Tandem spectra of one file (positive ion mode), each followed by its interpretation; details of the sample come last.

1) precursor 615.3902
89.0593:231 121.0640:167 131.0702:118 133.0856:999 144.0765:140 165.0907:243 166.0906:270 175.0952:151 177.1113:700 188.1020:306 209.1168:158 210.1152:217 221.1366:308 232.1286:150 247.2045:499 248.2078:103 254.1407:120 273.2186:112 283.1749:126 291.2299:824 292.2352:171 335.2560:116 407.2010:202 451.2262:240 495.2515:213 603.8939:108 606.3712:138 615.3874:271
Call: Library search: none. Formula: undetermined. Small ions: 133.0856 C6H13O3+, 131.0702 C6H11O3+, 89.0593 C4H9O2+. Commonly read as 133.0856 (polyethylene glycol unit), 89.0593 (polyethylene glycol unit), though other structures fit. RT 423 s.

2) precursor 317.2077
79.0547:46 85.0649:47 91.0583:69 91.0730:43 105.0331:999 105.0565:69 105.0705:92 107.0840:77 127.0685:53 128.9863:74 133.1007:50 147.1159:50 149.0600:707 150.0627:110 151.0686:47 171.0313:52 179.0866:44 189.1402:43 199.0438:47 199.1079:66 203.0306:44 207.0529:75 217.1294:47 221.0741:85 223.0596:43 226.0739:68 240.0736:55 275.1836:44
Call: Tentative composition C18H30NaO3+. RT 435 s.
Peaks: m/z 79.0547 C6H7+ | m/z 85.0649 C5H9O+ | m/z 105.0331 C7H5O+ | m/z 105.0705 C8H9+ | m/z 133.1007 C10H13+ loss of C8H17NaO3 | m/z 147.1159 C11H15+ loss of C7H15NaO3 | m/z 149.0600 C9H9O2+ loss of C9H21NaO | m/z 199.1079 C12H16NaO+ loss of C6H14O2

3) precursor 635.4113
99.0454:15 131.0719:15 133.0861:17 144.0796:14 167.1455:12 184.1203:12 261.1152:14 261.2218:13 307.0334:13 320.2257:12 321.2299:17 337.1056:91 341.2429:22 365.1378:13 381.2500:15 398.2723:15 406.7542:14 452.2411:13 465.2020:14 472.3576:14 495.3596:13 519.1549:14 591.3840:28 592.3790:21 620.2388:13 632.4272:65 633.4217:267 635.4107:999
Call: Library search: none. Formula: undetermined. Small ions: 144.0796 C10H10N+, 133.0861 C6H13O3+. RT 460 s.

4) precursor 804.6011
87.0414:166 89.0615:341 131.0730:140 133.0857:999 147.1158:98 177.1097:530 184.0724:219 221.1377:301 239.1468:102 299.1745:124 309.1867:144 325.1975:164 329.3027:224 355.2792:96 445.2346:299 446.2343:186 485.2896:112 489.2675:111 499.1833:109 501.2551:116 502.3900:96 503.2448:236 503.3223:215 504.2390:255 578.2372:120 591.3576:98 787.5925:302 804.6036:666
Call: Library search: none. Formula: undetermined. Small ions: 147.1158 C11H15+, 133.0857 C6H13O3+. Commonly read as 133.0857 (polyethylene glycol unit), though other structures fit. RT 473 s.

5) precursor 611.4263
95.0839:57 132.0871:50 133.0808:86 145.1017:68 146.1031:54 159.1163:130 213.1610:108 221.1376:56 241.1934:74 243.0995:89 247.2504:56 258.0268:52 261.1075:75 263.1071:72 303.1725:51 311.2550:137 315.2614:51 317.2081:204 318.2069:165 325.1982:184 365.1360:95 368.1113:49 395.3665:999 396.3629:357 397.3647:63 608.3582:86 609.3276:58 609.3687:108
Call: Tentative composition C36H60NaO6+. RT 491 s.
Peaks: m/z 145.1017 C11H13+ | m/z 159.1163 C12H15+ | m/z 241.1934 C18H25+ | m/z 243.0995 C13H16NaO3+ | m/z 263.1071 C18H15O2+ | m/z 311.2550 C17H36NaO3+ | m/z 317.2081 C18H30NaO3+ | m/z 325.1982 C16H30NaO5+ | m/z 395.3665 C29H47+

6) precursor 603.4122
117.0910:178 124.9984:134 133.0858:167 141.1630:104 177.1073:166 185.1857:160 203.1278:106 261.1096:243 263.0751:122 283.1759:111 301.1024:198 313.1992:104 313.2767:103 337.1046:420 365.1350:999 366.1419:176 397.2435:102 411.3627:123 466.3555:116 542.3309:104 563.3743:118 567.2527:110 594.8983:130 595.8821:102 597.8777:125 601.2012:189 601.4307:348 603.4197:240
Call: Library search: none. Formula: undetermined. Small ions: 141.1630 C10H21+, 133.0858 C6H13O3+, 117.0910 C6H13O2+. Commonly read as 133.0858 (polyethylene glycol unit), though other structures fit. RT 499 s.

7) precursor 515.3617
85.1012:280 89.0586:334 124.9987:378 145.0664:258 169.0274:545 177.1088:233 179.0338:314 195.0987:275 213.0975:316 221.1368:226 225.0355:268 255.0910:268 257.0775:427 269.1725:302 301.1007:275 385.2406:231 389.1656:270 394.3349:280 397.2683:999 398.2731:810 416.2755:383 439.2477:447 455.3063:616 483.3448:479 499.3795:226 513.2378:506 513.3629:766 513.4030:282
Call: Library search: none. Formula: undetermined. Small ions: 89.0586 C4H9O2+, 85.1012 C6H13+. Commonly read as 89.0586 (polyethylene glycol unit), though other structures fit. RT 506 s.

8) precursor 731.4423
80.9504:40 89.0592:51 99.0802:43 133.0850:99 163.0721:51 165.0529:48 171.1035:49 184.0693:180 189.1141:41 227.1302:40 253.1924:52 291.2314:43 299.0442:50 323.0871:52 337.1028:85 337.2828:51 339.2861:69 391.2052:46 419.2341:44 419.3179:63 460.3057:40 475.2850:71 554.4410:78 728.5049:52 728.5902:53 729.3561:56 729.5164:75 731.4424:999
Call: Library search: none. Formula: undetermined. Small ions: 99.0802 C6H11O+, 89.0592 C4H9O2+. Commonly read as 89.0592 (polyethylene glycol unit), though other structures fit. RT 531 s.

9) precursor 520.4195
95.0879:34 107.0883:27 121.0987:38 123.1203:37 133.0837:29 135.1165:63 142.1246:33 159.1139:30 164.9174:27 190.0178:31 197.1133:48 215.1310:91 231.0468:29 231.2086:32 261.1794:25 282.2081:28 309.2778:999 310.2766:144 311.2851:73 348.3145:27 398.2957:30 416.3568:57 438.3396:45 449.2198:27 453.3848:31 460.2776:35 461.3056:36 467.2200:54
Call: The ion is C28H58NO7+. This scan alone may not settle the call. Much of the strong signal is not assigned to this ion. RT 541 s.

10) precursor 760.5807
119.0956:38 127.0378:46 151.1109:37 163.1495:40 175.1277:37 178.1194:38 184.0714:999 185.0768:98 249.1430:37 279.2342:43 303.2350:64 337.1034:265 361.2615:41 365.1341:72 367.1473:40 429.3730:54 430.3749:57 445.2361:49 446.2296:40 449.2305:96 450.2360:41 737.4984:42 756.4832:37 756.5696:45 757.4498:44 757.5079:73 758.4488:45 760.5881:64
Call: The ion is C42H83NO8P+. RT 547 s.

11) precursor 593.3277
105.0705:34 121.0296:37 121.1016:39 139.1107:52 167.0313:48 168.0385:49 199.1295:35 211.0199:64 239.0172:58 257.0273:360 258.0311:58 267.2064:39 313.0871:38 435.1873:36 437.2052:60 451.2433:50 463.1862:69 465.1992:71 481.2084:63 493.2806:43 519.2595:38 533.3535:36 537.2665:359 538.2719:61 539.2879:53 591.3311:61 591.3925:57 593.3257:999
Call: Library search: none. Formula: undetermined. Precursor loses C4H8 to 537.2665. Small ions: 121.1016 C9H13+. RT 554 s.

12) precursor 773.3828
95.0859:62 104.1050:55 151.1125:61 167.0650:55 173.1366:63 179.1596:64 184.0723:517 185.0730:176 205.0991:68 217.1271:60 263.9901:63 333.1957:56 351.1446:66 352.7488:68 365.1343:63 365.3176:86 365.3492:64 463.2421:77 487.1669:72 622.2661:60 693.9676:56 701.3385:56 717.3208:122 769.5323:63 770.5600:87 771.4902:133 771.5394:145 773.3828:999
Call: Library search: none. Formula: undetermined. Precursor loses C4H8 to 717.3208. Small ions: 95.0859 C7H11+. RT 554 s.

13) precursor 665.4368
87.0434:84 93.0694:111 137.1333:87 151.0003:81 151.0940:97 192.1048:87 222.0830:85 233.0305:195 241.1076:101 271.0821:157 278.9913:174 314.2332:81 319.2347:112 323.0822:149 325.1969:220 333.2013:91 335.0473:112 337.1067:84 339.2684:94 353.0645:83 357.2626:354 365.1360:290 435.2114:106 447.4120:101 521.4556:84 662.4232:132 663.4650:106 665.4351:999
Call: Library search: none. Formula: undetermined. Small ions: 93.0694 C7H9+, 87.0434 C4H7O2+. RT 556 s.

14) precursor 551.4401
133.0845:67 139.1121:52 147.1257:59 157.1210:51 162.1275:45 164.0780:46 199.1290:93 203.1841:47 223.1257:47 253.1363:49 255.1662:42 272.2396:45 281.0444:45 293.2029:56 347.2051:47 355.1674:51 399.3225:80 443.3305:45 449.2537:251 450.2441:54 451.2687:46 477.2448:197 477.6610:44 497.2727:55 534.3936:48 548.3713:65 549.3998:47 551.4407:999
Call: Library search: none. Formula: undetermined. Small ions: 162.1275 C11H16N+, 139.1121 C9H15O+. RT 561 s.

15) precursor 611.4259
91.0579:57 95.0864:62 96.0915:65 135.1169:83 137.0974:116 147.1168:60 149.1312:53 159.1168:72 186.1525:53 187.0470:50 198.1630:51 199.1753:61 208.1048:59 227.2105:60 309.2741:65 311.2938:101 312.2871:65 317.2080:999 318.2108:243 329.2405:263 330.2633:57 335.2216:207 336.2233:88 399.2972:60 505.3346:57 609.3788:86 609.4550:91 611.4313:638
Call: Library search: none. Formula: undetermined. Small ions: 159.1168 C12H15+, 149.1312 C11H17+, 147.1168 C11H15+, 135.1169 C10H15+. RT 576 s.

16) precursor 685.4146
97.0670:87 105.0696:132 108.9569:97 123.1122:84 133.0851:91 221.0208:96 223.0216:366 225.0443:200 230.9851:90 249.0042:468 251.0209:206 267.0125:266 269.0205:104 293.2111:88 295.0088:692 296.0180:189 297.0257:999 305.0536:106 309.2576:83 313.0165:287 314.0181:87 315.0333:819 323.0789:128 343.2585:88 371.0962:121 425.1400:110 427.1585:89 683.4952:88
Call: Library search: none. Formula: undetermined. Small ions: 105.0696 C8H9+. RT 580 s.

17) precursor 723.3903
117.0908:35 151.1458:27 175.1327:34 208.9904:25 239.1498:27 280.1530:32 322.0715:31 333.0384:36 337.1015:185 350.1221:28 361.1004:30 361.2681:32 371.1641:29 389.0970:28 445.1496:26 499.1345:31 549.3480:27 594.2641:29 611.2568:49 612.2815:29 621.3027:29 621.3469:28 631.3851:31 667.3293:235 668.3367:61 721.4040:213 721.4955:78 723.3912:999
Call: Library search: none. Formula: undetermined. Precursor loses C4H8 to 667.3293. Small ions: 117.0908 C6H13O2+. RT 586 s.

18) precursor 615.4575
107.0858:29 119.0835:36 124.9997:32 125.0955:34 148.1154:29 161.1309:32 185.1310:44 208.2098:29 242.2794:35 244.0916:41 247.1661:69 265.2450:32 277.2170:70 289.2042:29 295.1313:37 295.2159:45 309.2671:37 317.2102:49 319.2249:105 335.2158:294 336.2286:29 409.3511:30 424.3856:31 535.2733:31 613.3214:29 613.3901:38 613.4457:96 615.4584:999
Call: Tentative composition C36H64NaO6+. RT 588 s.

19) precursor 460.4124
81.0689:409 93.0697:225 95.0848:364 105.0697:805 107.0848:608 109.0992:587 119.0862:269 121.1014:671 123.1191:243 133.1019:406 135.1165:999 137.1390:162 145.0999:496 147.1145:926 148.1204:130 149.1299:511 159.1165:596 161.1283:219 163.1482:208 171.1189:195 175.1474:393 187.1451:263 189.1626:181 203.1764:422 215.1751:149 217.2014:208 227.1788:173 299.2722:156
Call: Ion C30H54NO2+, likely [M+NH4]+ of C30H50O2; structure open. This scan alone may not settle the call. RT 607 s.
Peaks: m/z 81.0689 C6H9+ | m/z 93.0697 C7H9+ | m/z 95.0848 C7H11+ | m/z 105.0697 C8H9+ | m/z 107.0848 C8H11+ | m/z 121.1014 C9H13+ | m/z 135.1165 C10H15+ | m/z 145.0999 C11H13+ | m/z 159.1165 C12H15+ | m/z 163.1482 C12H19+ | m/z 175.1474 C13H19+ | m/z 189.1626 C14H21+ | m/z 227.1788 C17H23+ | m/z 299.2722 C22H35+ loss of C8H19NO2

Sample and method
Source: Homo sapiens
Acquired on: maXis
Study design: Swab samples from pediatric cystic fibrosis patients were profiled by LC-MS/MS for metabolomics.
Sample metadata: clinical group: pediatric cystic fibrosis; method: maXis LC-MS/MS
Study: Pediatric CF samples
